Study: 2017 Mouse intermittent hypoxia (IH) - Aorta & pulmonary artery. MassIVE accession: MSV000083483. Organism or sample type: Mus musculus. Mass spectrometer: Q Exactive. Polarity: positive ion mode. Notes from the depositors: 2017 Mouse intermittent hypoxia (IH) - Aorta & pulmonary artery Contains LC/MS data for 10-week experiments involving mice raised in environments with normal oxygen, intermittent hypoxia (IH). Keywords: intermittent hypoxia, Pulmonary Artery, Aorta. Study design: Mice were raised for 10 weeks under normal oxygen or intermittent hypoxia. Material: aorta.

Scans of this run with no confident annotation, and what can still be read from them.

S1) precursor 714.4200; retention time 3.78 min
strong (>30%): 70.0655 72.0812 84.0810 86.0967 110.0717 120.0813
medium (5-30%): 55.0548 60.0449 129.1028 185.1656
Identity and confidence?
Fragments with one fitting formula: 129.1028 C6H13N2O+, 120.0813 C8H10N+, 110.0717 C5H8N3+, 86.0967 C5H12N+, 84.0810 C5H10N+, 72.0812 C4H10N+, 70.0655 C4H8N+, 60.0449 C2H6NO+, 55.0548 C4H7+. No formula scored well. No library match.

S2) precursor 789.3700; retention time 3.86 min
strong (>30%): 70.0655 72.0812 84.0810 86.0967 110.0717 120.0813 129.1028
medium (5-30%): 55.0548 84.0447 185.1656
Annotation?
Fragments with one fitting formula: 129.1028 C6H13N2O+, 120.0813 C8H10N+, 110.0717 C5H8N3+, 86.0967 C5H12N+, 84.0810 C5H10N+, 84.0447 C4H6NO+, 72.0812 C4H10N+, 70.0655 C4H8N+, 55.0548 C4H7+. No formula scored well. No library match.

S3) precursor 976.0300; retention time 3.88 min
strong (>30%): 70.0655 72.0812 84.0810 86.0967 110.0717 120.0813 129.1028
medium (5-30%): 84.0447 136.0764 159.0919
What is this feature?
Fragments with one fitting formula: 159.0919 C10H11N2+, 136.0764 C8H10NO+, 129.1028 C6H13N2O+, 120.0813 C8H10N+, 110.0717 C5H8N3+, 86.0967 C5H12N+, 84.0810 C5H10N+, 84.0447 C4H6NO+, 72.0812 C4H10N+, 70.0655 C4H8N+. No formula scored well. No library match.

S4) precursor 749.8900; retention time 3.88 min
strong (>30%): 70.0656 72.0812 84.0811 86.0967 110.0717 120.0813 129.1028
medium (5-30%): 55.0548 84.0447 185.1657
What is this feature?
Fragments with one fitting formula: 129.1028 C6H13N2O+, 120.0813 C8H10N+, 110.0717 C5H8N3+, 86.0967 C5H12N+, 84.0811 C5H10N+, 84.0447 C4H6NO+, 72.0812 C4H10N+, 70.0656 C4H8N+, 55.0548 C4H7+. No formula scored well. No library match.

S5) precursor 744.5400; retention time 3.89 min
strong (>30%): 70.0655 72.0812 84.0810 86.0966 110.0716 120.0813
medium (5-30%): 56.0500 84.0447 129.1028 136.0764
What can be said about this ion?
Fragments with one fitting formula: 136.0764 C8H10NO+, 129.1028 C6H13N2O+, 120.0813 C8H10N+, 110.0716 C5H8N3+, 86.0966 C5H12N+, 84.0810 C5H10N+, 84.0447 C4H6NO+, 72.0812 C4H10N+, 70.0655 C4H8N+, 56.0500 C3H6N+. No formula scored well. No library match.

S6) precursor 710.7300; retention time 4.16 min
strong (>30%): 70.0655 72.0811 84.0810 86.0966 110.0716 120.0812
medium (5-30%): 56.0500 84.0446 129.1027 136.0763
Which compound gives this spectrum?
Fragments with one fitting formula: 136.0763 C8H10NO+, 129.1027 C6H13N2O+, 120.0812 C8H10N+, 110.0716 C5H8N3+, 86.0966 C5H12N+, 84.0810 C5H10N+, 84.0446 C4H6NO+, 72.0811 C4H10N+, 70.0655 C4H8N+, 56.0500 C3H6N+. No formula scored well. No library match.

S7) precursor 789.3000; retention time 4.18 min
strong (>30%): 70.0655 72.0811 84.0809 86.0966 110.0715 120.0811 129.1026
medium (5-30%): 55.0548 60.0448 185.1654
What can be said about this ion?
Fragments with one fitting formula: 129.1026 C6H13N2O+, 120.0811 C8H10N+, 110.0715 C5H8N3+, 86.0966 C5H12N+, 84.0809 C5H10N+, 72.0811 C4H10N+, 70.0655 C4H8N+, 60.0448 C2H6NO+, 55.0548 C4H7+. No formula scored well. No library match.

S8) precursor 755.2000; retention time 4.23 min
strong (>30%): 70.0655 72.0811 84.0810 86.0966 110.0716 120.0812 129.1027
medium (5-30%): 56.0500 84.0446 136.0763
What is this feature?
Fragments with one fitting formula: 136.0763 C8H10NO+, 129.1027 C6H13N2O+, 120.0812 C8H10N+, 110.0716 C5H8N3+, 86.0966 C5H12N+, 84.0810 C5H10N+, 84.0446 C4H6NO+, 72.0811 C4H10N+, 70.0655 C4H8N+, 56.0500 C3H6N+. No formula scored well. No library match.

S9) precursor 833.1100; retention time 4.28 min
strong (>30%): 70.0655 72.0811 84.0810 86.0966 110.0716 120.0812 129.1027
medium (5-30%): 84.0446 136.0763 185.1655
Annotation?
Fragments with one fitting formula: 136.0763 C8H10NO+, 129.1027 C6H13N2O+, 120.0812 C8H10N+, 110.0716 C5H8N3+, 86.0966 C5H12N+, 84.0810 C5H10N+, 84.0446 C4H6NO+, 72.0811 C4H10N+, 70.0655 C4H8N+. No formula scored well. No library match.

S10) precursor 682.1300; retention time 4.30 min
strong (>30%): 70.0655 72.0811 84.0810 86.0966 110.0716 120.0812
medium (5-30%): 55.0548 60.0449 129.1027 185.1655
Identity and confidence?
Fragments with one fitting formula: 129.1027 C6H13N2O+, 120.0812 C8H10N+, 110.0716 C5H8N3+, 86.0966 C5H12N+, 84.0810 C5H10N+, 72.0811 C4H10N+, 70.0655 C4H8N+, 60.0449 C2H6NO+, 55.0548 C4H7+. No formula scored well. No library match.

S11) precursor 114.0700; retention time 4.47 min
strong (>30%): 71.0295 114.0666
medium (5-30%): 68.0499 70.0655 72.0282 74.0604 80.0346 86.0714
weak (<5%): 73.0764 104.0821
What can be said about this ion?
No formula scored well. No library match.

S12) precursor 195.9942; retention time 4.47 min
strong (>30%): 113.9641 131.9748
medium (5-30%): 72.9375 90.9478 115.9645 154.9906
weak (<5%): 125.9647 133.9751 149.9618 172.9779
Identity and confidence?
Reads as inorganic or metal-containing ion.

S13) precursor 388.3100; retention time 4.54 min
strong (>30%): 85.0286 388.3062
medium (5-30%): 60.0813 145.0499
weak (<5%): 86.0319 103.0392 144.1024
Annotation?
Fragments with one fitting formula: 145.0499 C6H9O4+, 85.0286 C4H5O2+, 60.0813 C3H10N+. No formula scored well. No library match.

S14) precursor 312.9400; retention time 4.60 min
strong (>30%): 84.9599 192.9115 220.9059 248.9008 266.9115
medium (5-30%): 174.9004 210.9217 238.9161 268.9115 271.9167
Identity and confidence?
Reads as inorganic or metal-containing ion.

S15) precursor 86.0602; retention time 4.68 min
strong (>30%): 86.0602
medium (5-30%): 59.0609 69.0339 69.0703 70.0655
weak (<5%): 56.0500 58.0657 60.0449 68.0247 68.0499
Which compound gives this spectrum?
C4H8NO+; most likely C4H7NO as [M+H]+. No structure assigned.

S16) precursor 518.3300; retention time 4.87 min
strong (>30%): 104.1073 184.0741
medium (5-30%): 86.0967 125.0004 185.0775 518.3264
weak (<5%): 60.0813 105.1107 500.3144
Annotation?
Fragments with one fitting formula: 104.1073 C5H14NO+, 86.0967 C5H12N+. No formula scored well. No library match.

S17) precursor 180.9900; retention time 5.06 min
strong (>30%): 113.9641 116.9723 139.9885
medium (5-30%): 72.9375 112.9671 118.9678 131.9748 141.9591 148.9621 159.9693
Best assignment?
Reads as inorganic or metal-containing ion.

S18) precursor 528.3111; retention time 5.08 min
strong (>30%): 62.0605 [C2H8NO+] 67.0546 [C5H7+] 81.0701 [C6H9+] 93.0701 [C7H9+] 104.1072 [C5H14NO+] 387.2898 [C25H39O3+] 388.2933
medium (5-30%): 79.0545 [C6H7+] 91.0544 [C7H7+] 95.0857 [C7H11+]
Which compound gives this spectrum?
Ion formula probably C27H47NO7P+.

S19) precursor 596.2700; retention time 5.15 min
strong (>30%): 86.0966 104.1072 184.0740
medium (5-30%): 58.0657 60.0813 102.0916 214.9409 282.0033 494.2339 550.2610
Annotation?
Fragments with one fitting formula: 104.1072 C5H14NO+, 102.0916 C5H12NO+, 86.0966 C5H12N+, 60.0813 C3H10N+, 58.0657 C3H8N+. No formula scored well. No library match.

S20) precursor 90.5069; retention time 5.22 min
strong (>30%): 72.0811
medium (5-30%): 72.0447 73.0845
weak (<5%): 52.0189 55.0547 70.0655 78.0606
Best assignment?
No formula scored well. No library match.

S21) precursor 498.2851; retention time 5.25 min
strong (>30%): 88.0395 [C3H6NO2+] 104.1072 [C5H14NO+] 106.0501 [C3H8NO3+] 155.0107 [C3H8O5P+] 184.0740 [C5H15NO4P+] 313.2741 [C19H37O3+]
medium (5-30%): 57.0704 [C4H9+] 71.0859 [C5H11+] 101.0712 314.2775
Identity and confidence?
Tentatively the lipid LPS 16:0 (C22H44NO9P, [M+H]+).

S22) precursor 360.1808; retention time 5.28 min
strong (>30%): 105.0338 [C7H5O+] 163.0755 [C10H11O2+]
medium (5-30%): 164.0790
weak (<5%): 106.0371
Annotation?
[M+NH4]+ of C20H22O5; best candidate, uncertain: Di(propylene glycol) dibenzoate, CC(COCC(C)OC(=O)c1ccccc1)OC(=O)c1ccccc1. Likely class: Benzene and substituted derivatives.
Chance of each structure for C20H22O5 [M+NH4]+: Di(propylene glycol) dibenzoate, CC(COCC(C)OC(=O)c1ccccc1)OC(=O)c1ccccc1 0.63; 2-(2-benzoyloxypropoxy)propyl benzoate, CC(COC(=O)c1ccccc1)OCC(C)OC(=O)c1ccccc1 0.14; 2-(1-benzoyloxypropan-2-yloxy)propyl benzoate, CC(COC(=O)c1ccccc1)OC(C)COC(=O)c1ccccc1 0.06; 3-(3-benzoyloxypropoxy)propyl benzoate, O=C(OCCCOCCCOC(=O)c1ccccc1)c1ccccc1 0.04; none of these 0.13

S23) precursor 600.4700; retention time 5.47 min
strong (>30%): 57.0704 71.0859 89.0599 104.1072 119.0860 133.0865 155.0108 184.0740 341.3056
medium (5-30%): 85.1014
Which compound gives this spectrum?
Fragments with one fitting formula: 133.0865 C6H13O3+, 119.0860 C9H11+, 104.1072 C5H14NO+, 89.0599 C4H9O2+, 85.1014 C6H13+, 71.0859 C5H11+, 57.0704 C4H9+. No formula scored well. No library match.

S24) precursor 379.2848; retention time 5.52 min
strong (>30%): 57.0704 [C4H9+] 89.0599 95.0857 [C7H11+] 121.1016 [C9H13+] 133.0865 195.1237 203.1801 [C15H23+] 269.2267 [C20H29+] 287.2374 [C20H31O+] 379.2834 [C23H39O4+ precursor]
Best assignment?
Tentatively the lipid MG 20:4 (C23H38O4, [M+H]+).

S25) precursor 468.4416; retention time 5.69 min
strong (>30%): 62.0605 [C2H8NO+] 102.0915 [C5H12NO+] 311.2948 [C20H39O2+] 368.3528 [C23H46NO2+] 468.4417 [C29H58NO3+ precursor]
medium (5-30%): 81.0701 [C6H9+] 155.0107 183.0423 312.2984 369.3560
Annotation?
[M+H]+ of C29H57NO3; a weak lead is CCCCCCCCCCCCCCCCCC(=O)OCCN1C(C)(C)CC(O)CC1(C)C or something close to it.
Chance of each structure for C29H57NO3 [M+H]+: CCCCCCCCCCCCCCCCCC(=O)OCCN1C(C)(C)CC(O)CC1(C)C 0.39; none of these 0.61

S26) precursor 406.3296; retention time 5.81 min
strong (>30%): 89.0599 360.3243 [C22H43NNaO+] 361.3280 406.3295 [C23H45NNaO3+ precursor]
medium (5-30%): 57.0704 [C4H9+] 71.0859 [C5H11+] 109.1016 [C8H13+] 133.0865 149.0237 387.3092
Best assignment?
C23H45NNaO3+; most likely C23H45NO3 as [M+Na]+. No structure assigned. Another ion of the same compound would help confirm this.

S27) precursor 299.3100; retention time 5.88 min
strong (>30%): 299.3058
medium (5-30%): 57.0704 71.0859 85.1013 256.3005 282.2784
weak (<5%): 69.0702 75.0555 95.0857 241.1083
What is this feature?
Fragments with one fitting formula: 95.0857 C7H11+, 85.1013 C6H13+, 75.0555 C2H7N2O+, 71.0859 C5H11+, 69.0702 C5H9+, 57.0704 C4H9+. No formula scored well. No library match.

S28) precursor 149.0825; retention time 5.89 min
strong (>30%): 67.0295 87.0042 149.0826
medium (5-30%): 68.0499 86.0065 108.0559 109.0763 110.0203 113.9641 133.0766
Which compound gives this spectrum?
Ion formula C7H9N4+; adduct and structure open.

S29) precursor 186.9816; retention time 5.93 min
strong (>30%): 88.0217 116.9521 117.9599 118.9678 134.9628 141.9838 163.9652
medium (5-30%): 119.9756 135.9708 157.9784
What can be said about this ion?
Reads as inorganic or metal-containing ion.

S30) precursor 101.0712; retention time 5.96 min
strong (>30%): 59.0609 [C2H7N2+]
medium (5-30%): 60.0449 [C2H6NO+] 101.0712 [C4H9N2O+ precursor]
Identity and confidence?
C4H9N2O+; most likely C4H8N2O as [M+H]+. No structure assigned.
Chance of each structure for C4H8N2O [M+H]+: N-(1-aminoethenyl)acetamide, C=C(N)NC(C)=O 0.19; N-(methyliminomethyl)acetamide, CN=CNC(C)=O 0.07; none of these 0.74

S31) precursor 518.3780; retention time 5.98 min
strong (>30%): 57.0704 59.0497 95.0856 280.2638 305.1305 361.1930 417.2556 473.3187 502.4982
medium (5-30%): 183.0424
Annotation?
Fragments with one fitting formula: 95.0856 C7H11+, 59.0497 C3H7O+, 57.0704 C4H9+. No formula scored well. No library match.

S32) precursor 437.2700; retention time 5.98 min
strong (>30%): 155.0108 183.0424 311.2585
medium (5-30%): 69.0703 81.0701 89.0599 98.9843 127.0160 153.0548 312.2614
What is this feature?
Fragments with one fitting formula: 153.0548 C8H9O3+, 89.0599 C4H9O2+, 81.0701 C6H9+, 69.0703 C5H9+. No formula scored well. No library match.

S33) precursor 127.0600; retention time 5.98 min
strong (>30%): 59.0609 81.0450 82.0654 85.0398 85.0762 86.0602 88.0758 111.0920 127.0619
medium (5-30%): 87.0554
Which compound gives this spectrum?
Fragments with one fitting formula: 88.0758 C4H10NO+, 85.0398 C3H5N2O+, 81.0450 C4H5N2+, 59.0609 C2H7N2+. No formula scored well. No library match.

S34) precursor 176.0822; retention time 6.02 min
strong (>30%): 176.0824 [C9H10N3O+ precursor]
medium (5-30%): 88.0217 134.0718 [C7H8N3+] 135.0560 [C7H7N2O+] 135.0671 135.0923 136.0625 [C7H8N2O+•] 136.0875 137.0463 158.0715 [C9H8N3+]
Annotation?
Ion formula probably C9H10N3O+.
